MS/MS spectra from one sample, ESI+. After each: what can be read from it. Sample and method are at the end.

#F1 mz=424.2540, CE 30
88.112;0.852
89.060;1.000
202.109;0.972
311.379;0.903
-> Best ion formula, uncertain: C19H38NO9+. Another ion of the same compound would help confirm this. The spectrum may be mixed. Retention time: 287 s.

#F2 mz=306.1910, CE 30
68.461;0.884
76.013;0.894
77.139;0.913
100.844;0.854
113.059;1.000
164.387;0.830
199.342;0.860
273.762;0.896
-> Best ion formula, uncertain: C14H28NO6+. This scan alone may not settle the call. Some main peaks are unassigned, so the spectrum may be mixed. Retention time: 287 s.

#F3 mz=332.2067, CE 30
88.112;1.000 [C5H14N+]
169.086;0.624 [C9H13O3+]
200.829;0.525
209.796;0.451
-> Best ion formula, uncertain: C16H30NO6+. Another ion of the same compound would help confirm this. Confidence 0.72. Retention time: 287 s.

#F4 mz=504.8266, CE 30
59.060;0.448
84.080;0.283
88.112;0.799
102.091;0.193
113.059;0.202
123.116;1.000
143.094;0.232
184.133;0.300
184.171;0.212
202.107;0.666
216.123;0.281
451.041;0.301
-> By mass alone: 123.116 C9H15+, 113.059 C6H9O2+, 102.091 C5H12NO+, 88.112 C5H14N+, 84.080 C5H10N+, 59.060 C2H7N2+. The spectrum may be mixed. Retention time: 287 s.

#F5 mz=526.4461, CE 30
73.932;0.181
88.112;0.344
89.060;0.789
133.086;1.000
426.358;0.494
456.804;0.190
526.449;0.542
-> By mass alone: 133.086 C6H13O3+, 89.060 C4H9O2+, 88.112 C5H14N+. The spectrum may be mixed. Retention time: 288 s.

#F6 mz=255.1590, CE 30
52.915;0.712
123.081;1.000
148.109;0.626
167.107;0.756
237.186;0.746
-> Best ion formula, uncertain: C14H23O4+. This scan alone may not settle the call. The spectrum may be mixed. Retention time: 288 s.

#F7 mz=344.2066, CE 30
59.060;0.415
88.112;1.000 [C5H14N+]
109.547;0.355
-> Best ion formula, uncertain: C17H30NO6+. This scan alone may not settle the call. Confidence 0.76. The spectrum may be mixed. Retention time: 288 s.

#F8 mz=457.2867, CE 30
59.060;0.061
345.162;0.128 [C20H26O3P+]
401.224;1.000 [C24H34O3P+]
402.227;0.052
457.282;0.096 [C28H42O3P+ (precursor)]
-> Best ion formula, uncertain: C28H42O3P+. Another ion of the same compound would help confirm this. Confidence 0.56. Retention time: 288 s.

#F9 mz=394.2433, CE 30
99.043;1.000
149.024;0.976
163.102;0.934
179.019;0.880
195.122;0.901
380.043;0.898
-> Best ion formula, uncertain: C18H36NO8+. Another ion of the same compound would help confirm this. The spectrum may be mixed. Retention time: 288 s.

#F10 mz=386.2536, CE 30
62.963;0.261
88.112;1.000 [C5H14N+]
97.065;0.365 [C6H9O+]
102.128;0.298 [C6H16N+]
350.020;0.255
384.053;0.292
-> Best ion formula, uncertain: C20H36NO6+. This scan alone may not settle the call. Confidence 0.79. Retention time: 288 s.

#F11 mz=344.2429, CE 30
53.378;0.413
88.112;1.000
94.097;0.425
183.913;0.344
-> Best ion formula, uncertain: C18H34NO5+. Some main peaks are unassigned, so the spectrum may be mixed. The spectrum may be mixed. Retention time: 289 s.

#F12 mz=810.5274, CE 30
123.117;0.034
133.904;0.031
184.052;0.030
184.073;1.000 [C5H15NO4P+]
339.291;0.038
627.466;0.051
751.458;0.033
810.518;0.053 [C44H77NO10P+ (precursor)]
-> Ion C44H77NO10P+, likely [M+H]+ of C44H76NO10P; structure open. Likely class: Glycerophospholipids. Confidence 0.87. Retention time: 290 s.
Ranked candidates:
CCCCCCCCCCCCCCCC(=O)OCC(COP(=O)([O-])OCC[N+](C)(C)C)OC(=O)CCCC=CCC1C=CC(=O)C1=CC1OC1CCCCC as [M+H]+ 4%
CCCCCC=CC=CC(=O)CCCCCCCC(=O)OC(COC(=O)CCCCCCCCc1oc(CCC)c(C)c1C)COP(=O)(O)OCC[N+](C)(C)C as [M+H]+ 3%
CCC=CCC(O)C=CC=CCCCCCCCC(=O)OC(COC(=O)CCCCCCCCc1oc(CCC)c(C)c1C)COP(=O)(O)OCC[N+](C)(C)C as [M+H]+ 3%
CCC=CCC(O)C=CC=CCCCCCCCC(=O)OCC(COP(=O)(O)OCC[N+](C)(C)C)OC(=O)CCCCCCCCc1oc(CCC)c(C)c1C as [M+H]+ 3%
something else 87%

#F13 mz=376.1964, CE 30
59.060;0.669
88.112;0.812
97.065;0.932 [C6H9O+]
99.044;1.000 [C5H7O2+]
109.101;0.486 [C8H13+]
109.980;0.474
189.127;0.509 [C13H17O+]
212.007;0.533
259.958;0.467
-> Best ion formula, uncertain: C17H30NO8+. This scan alone may not settle the call. Confidence 0.84. The spectrum may be mixed. Retention time: 290 s.

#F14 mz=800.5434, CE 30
184.073;1.000 [C5H15NO4P+]
800.544;0.049 [C43H79NO10P+ (precursor)]
-> Ion C43H79NO10P+, likely [M+H]+ of C43H78NO10P; structure open. Likely class: Glycerophospholipids. Confidence 0.78. Retention time: 290 s.

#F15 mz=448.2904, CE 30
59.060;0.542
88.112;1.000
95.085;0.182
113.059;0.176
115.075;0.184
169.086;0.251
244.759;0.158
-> By mass alone: 115.075 C6H11O2+, 95.085 C7H11+, 88.112 C5H14N+, 59.060 C2H7N2+. Retention time: 290 s.

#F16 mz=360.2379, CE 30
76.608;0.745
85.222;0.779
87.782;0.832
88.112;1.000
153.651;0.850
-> Best ion formula, uncertain: C18H34NO6+. This scan alone may not settle the call. Some main peaks are unassigned, so the spectrum may be mixed. The spectrum may be mixed. Retention time: 290 s.

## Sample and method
Sample origin: Caenorhabditis elegans
MS platform: Thermo Orbitrap ID-X Tribrid
Medium: NGM plates with OP50, 51 mM NaCl
Material: whole worms (day 1 adults)
Method: positive mode lipidomics, C18
Genotype: osm-8(dr170) mutant
Time: day 1 adult
Sample metadata: sample source: C.Elegans tissue
Study: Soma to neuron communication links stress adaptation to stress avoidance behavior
